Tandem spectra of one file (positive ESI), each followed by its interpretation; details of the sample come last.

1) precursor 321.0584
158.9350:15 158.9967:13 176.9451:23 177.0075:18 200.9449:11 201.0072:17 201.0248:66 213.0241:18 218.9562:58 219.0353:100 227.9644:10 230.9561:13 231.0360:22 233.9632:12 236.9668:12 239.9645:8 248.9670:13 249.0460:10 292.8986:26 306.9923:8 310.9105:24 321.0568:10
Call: Reads as inorganic or metal-containing ion. This scan alone may not settle the call. Confidence 0.78. Elutes at 0.3 min.

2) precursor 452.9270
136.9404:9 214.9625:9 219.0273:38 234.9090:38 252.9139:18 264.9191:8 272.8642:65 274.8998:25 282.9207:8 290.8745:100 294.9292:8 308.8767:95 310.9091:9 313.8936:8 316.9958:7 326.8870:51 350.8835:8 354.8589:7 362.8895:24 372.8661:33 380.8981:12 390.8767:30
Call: Reads as inorganic or metal-containing ion. Confidence 0.80. Elutes at 0.3 min.

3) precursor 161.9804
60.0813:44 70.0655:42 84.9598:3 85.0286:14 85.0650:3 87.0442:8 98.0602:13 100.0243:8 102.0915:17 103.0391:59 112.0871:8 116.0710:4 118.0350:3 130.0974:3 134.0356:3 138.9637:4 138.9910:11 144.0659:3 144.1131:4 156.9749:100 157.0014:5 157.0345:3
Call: No annotation. Elutes at 0.3 min.

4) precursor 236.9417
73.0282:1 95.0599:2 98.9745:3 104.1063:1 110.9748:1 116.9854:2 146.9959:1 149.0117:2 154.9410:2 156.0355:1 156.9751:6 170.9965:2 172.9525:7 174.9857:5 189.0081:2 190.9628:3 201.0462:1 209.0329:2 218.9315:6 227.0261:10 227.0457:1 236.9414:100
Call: Reads as inorganic or metal-containing ion. Confidence 0.80. Elutes at 0.3 min.

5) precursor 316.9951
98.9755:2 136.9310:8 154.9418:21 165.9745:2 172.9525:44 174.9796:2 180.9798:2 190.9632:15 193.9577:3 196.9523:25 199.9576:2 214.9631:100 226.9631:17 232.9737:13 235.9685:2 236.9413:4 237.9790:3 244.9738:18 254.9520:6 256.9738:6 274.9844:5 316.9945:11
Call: Reads as inorganic or metal-containing ion. Confidence 0.80. Elutes at 0.3 min.

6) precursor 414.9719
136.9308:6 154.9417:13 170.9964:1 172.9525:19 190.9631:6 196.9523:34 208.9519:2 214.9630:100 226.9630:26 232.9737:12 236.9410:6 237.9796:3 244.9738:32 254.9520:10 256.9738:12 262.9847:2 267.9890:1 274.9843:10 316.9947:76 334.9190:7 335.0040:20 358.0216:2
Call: Reads as inorganic or metal-containing ion. Confidence 0.80. Elutes at 0.3 min.

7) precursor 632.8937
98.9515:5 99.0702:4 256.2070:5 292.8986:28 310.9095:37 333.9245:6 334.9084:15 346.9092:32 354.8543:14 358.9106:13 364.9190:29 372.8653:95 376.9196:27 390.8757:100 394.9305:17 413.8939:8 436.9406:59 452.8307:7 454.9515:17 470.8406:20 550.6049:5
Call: Reads as inorganic or metal-containing ion. Confidence 0.80. Elutes at 0.4 min.

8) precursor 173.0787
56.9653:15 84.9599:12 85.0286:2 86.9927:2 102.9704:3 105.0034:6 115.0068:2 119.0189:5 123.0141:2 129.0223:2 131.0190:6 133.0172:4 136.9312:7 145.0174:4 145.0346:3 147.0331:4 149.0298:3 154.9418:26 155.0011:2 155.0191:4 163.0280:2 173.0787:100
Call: Tentative composition C6H14NaO4+. This scan alone may not settle the call. Elutes at 0.4 min.

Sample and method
Species: Homo sapiens
Mass spectrometer: Q Exactive
Time: day 1
Treatment: bacteriophage therapy with antibiotics
Material: saliva swab
Extract: methanol-water (4:1)
Method: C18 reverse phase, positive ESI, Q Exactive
Clinical group: Staphylococcus aureus device infection
Study: Bacteriophage
Repository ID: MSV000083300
